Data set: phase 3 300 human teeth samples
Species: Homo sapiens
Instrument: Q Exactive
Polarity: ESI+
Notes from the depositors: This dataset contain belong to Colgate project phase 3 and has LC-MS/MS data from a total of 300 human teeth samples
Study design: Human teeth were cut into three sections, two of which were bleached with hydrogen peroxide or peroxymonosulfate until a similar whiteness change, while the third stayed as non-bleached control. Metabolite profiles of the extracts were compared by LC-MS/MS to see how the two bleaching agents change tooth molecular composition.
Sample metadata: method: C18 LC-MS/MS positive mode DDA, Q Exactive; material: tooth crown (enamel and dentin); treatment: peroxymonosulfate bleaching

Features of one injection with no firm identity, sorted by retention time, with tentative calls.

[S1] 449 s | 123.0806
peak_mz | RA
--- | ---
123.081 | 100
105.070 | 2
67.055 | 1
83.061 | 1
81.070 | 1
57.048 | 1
Neutral losses: H2O to 105.070, C2H2O to 81.070. Likely formula C8H10O ([M+H]+, ion C8H11O+).
Possible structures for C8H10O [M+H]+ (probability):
  0.18 1-cyclohexa-1,4-dien-1-ylethanone, CC(=O)C1=CCC=CC1
  0.09 tricyclo[3.2.1.02,7]oct-3-en-6-ol, OC1C2C=CC3C(C2)C13
  0.06 1-cyclopenta-1,3-dien-1-ylpropan-2-one, CC(=O)CC1=CC=CC1
  0.04 bicyclo[3.2.1]oct-6-en-3-one, O=C1CC2C=CC(C1)C2
  0.63 other

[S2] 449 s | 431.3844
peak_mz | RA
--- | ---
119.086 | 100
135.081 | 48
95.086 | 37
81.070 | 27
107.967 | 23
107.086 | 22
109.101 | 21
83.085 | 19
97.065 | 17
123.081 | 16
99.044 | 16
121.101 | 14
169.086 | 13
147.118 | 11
Small ions: 135.081 C9H11O+, 119.086 C9H11+, 95.086 C7H11+. Candidate ion formulas, none certain: C24H51N2O4+ (87% of fragment height).

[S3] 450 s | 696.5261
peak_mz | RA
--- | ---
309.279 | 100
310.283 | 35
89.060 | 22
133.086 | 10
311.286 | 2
Tentatively CCCCCCCCC=CCCCCCCCC(=O)OCCOCCOCCOCCOCCOCCOCCOCCOCCO or a related isomer (C36H70O11, [M+NH4]+). Likely class: Fatty Acyls.
Possible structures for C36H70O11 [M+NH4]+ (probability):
  0.65 CCCCCCCCC=CCCCCCCCC(=O)OCCOCCOCCOCCOCCOCCOCCOCCOCCO
  0.35 other
